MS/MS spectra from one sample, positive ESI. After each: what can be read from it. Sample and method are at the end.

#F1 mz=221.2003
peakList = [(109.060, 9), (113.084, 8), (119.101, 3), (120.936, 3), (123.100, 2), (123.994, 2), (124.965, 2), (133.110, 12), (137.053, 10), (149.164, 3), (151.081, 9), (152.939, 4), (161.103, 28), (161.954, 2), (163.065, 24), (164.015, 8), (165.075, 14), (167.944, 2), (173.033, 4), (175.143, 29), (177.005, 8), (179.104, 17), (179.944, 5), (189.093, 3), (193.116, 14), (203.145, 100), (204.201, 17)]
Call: Ion formula probably C14H25N2+. A better scan would help confirm this. Some main peaks are unassigned, so the spectrum may be mixed. Observed at 11.7 min.

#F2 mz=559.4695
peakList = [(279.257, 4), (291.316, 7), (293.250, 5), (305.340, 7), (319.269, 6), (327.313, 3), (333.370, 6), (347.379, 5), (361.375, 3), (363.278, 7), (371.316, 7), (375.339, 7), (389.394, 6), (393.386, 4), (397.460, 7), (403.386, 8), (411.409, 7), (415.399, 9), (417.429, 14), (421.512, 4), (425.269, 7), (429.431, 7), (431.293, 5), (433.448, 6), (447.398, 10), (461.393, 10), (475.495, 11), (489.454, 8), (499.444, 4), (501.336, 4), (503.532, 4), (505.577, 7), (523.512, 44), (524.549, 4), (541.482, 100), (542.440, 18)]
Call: Ion formula probably C36H63O4+. A better scan would help confirm this. Some main peaks are unassigned, so the spectrum may be mixed. Observed at 12.6 min.

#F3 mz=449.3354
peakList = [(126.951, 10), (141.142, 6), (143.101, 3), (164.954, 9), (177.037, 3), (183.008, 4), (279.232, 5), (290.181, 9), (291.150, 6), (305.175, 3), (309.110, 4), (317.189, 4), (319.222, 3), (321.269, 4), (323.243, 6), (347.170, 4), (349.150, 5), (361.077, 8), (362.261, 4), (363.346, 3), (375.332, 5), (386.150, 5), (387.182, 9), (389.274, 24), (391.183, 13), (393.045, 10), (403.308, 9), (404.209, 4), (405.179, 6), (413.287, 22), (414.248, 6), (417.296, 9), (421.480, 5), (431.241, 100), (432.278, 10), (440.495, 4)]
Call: Ion formula probably C26H45N2O4+. A better scan would help confirm this. Some main peaks are unassigned, so the spectrum may be mixed. Observed at 11.2 min.

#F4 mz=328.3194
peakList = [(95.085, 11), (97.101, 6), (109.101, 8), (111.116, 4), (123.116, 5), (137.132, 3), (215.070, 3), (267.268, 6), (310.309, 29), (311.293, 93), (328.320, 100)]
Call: [M+H]+ of C20H41NO2; probably NAE 18:0, CCCCCCCCCCCCCCCCCC(=O)NCCO or a near isomer. Observed at 10.6 min.
Chance of each structure for C20H41NO2 [M+H]+: NAE 18:0, CCCCCCCCCCCCCCCCCC(=O)NCCO 0.70; none of these 0.30
Peak formulas, by exact mass: m/z 95.085 C7H11+; m/z 97.101 C7H13+; m/z 109.101 C8H13+; m/z 123.116 C9H15+; m/z 267.268 C18H35O+ loss of C2H7NO; m/z 310.309 C20H40NO+ loss of H2O; m/z 311.293 C20H39O2+ loss of NH3; m/z 328.320 C20H42NO2+ (precursor)

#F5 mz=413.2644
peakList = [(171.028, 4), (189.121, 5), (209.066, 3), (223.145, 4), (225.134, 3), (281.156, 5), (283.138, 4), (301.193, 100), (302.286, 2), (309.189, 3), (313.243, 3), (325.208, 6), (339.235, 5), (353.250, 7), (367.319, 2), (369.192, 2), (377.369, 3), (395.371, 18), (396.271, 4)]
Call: Ion formula probably C24H38NaO4+. A better scan would help confirm this. Observed at 11.7 min.

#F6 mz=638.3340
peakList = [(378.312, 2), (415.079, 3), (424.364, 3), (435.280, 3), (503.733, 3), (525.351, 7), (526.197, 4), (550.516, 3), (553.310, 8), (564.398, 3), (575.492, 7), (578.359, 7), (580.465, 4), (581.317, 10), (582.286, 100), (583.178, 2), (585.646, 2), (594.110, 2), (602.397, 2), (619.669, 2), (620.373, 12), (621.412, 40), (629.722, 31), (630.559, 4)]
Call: Ion formula probably C33H54NO7P2+. Another ion of the same compound would help confirm this. Observed at 12.1 min.
Peak formulas, by exact mass: m/z 582.286 C30H48O7P2+•

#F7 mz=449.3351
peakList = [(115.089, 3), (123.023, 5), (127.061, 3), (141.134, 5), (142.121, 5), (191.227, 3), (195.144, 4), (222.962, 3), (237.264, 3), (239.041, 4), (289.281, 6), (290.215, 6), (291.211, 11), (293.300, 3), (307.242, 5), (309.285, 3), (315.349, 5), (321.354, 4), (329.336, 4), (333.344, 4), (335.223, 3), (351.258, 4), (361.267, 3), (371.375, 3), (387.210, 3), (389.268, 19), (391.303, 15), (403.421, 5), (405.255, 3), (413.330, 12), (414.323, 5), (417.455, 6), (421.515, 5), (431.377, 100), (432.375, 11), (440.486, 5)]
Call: Ion formula probably C26H45N2O4+. A better scan would help confirm this. Some main peaks are unassigned, so the spectrum may be mixed. Observed at 11.6 min.

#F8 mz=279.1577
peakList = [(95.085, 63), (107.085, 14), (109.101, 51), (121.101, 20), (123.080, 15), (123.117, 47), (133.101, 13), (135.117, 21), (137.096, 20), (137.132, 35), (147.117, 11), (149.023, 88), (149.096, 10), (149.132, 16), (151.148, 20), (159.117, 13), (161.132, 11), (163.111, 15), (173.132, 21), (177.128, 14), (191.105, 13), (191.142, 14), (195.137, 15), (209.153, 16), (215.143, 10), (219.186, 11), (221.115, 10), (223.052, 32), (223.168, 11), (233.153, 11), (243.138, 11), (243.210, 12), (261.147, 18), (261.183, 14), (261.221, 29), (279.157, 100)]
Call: Ion C16H23O4+, likely [M+H]+ of C16H22O4; structure open. Observed at 11.8 min.
Chance of each structure for C16H22O4 [M+H]+: Dibutyl phthalate, CCCCOC(=O)c1ccccc1C(=O)OCCCC 0.30; Diisobutyl phthalate, CC(C)COC(=O)c1ccccc1C(=O)OCC(C)C 0.10; MEHP, CCCCC(CC)COC(=O)c1ccccc1C(=O)O 0.04; none of these 0.56
Peak formulas, by exact mass: m/z 95.085 C7H11+ loss of C9H12O4; m/z 107.085 C8H11+ loss of C8H12O4; m/z 109.101 C8H13+ loss of C8H10O4; m/z 121.101 C9H13+ loss of C7H10O4; m/z 123.080 C8H11O+ loss of C8H12O3; m/z 123.117 C9H15+ loss of C7H8O4; m/z 133.101 C10H13+ loss of C6H10O4; m/z 135.117 C10H15+ loss of C6H8O4; m/z 137.096 C9H13O+ loss of C7H10O3; m/z 137.132 C10H17+ loss of C6H6O4; m/z 147.117 C11H15+ loss of C5H8O4; m/z 149.023 C8H5O3+ loss of C8H18O; m/z 149.096 C10H13O+ loss of C6H10O3; m/z 149.132 C11H17+ loss of C5H6O4; m/z 151.148 C11H19+ loss of C5H4O4; m/z 159.117 C12H15+ loss of C4H8O4; m/z 161.132 C12H17+ loss of C4H6O4; m/z 163.111 C11H15O+ loss of C5H8O3; m/z 173.132 C13H17+ loss of C3H6O4; m/z 177.128 C12H17O+ loss of C4H6O3; m/z 191.142 C13H19O+ loss of C3H4O3; m/z 195.137 C12H19O2+ loss of C4H4O2; m/z 209.153 C13H21O2+ loss of C3H2O2; m/z 215.143 C15H19O+ loss of CH2O2 + H2O; m/z 223.168 C14H23O2+ loss of C2O2; m/z 233.153 C15H21O2+ loss of CH2O2; m/z 243.138 C16H19O2+ loss of 2 H2O; m/z 261.147 C16H21O3+ loss of H2O; m/z 279.157 C16H23O4+ (precursor)

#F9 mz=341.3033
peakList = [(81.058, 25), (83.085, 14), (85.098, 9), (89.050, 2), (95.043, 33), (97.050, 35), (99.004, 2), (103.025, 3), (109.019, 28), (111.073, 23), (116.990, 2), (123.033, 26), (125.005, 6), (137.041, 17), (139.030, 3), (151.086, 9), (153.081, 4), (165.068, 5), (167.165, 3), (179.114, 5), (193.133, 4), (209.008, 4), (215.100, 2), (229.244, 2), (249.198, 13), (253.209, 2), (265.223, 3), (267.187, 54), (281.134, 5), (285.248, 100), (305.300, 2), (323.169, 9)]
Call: Ion formula probably C21H41O3+. A better scan would help confirm this. Some main peaks are unassigned, so the spectrum may be mixed. Observed at 11.6 min.

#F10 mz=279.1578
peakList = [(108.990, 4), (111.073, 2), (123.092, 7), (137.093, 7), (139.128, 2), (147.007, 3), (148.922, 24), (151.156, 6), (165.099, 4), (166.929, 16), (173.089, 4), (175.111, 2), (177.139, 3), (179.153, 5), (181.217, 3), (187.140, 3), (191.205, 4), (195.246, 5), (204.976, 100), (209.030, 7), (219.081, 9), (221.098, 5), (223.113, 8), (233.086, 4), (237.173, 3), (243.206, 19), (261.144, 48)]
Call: Composition C16H23O4+; not identified further. A better scan would help confirm this. Some main peaks are unassigned, so the spectrum may be mixed. Observed at 12.7 min.

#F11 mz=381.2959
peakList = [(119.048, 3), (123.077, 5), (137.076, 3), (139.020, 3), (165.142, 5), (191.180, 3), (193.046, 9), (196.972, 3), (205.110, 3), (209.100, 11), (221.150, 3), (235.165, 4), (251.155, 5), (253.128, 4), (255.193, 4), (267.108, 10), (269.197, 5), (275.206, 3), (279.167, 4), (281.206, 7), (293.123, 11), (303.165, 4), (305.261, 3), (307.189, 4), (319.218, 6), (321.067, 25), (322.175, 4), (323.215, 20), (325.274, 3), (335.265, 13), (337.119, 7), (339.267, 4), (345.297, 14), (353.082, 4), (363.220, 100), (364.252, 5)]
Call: Ion formula probably C21H42NaO4+. Another ion of the same compound would help confirm this. Some main peaks are unassigned, so the spectrum may be mixed. Observed at 11.7 min.

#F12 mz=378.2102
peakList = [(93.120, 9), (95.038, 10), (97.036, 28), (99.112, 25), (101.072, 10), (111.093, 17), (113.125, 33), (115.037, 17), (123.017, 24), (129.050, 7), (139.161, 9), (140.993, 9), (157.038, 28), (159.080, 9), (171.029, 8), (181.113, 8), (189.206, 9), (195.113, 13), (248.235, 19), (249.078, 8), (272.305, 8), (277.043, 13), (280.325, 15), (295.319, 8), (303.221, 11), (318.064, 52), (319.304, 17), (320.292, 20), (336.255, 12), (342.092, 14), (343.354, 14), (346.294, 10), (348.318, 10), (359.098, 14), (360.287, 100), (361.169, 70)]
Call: Low-mass fragments fit 171.029 C7H7O5+, 159.080 C11H11O+. Formula: undetermined. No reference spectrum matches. Observed at 12.4 min.

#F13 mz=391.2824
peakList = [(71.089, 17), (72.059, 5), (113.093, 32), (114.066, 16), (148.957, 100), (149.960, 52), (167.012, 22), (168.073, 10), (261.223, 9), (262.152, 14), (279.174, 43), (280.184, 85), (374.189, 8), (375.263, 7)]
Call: Ion formula probably C24H39O4+. A better scan would help confirm this. Some main peaks are unassigned, so the spectrum may be mixed. Observed at 11.5 min.

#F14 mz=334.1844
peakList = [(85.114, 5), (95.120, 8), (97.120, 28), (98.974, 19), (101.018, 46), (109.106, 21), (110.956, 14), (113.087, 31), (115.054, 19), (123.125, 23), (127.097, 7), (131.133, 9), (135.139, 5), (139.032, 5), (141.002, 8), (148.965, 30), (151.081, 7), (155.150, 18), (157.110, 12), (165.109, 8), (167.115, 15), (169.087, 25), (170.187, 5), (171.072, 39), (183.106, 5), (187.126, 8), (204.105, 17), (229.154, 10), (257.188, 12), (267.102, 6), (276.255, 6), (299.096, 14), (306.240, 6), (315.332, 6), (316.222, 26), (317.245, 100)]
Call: Composition C15H28NO7+; not identified further. A better scan would help confirm this. Some main peaks are unassigned, so the spectrum may be mixed. Observed at 11.5 min.

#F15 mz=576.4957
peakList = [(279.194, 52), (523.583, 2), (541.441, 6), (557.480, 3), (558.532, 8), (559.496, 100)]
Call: Composition C36H66NO4+; not identified further. A better scan would help confirm this. Observed at 12.5 min.

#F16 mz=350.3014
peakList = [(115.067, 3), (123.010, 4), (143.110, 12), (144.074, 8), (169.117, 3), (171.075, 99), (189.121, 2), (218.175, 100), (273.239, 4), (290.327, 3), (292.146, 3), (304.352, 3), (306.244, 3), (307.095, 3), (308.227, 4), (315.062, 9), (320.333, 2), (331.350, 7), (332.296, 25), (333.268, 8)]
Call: Composition C20H41NNaO2+; not identified further. Another ion of the same compound would help confirm this. Observed at 10.7 min.

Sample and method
Species: Homo sapiens
Mass spectrometer: LTQ Velos ETD
Preparation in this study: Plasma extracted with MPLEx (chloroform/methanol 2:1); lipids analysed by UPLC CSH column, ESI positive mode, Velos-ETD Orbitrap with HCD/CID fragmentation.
Method: LC-MS/MS lipidomics, positive mode
Clinical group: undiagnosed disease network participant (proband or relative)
Material: blood plasma
Data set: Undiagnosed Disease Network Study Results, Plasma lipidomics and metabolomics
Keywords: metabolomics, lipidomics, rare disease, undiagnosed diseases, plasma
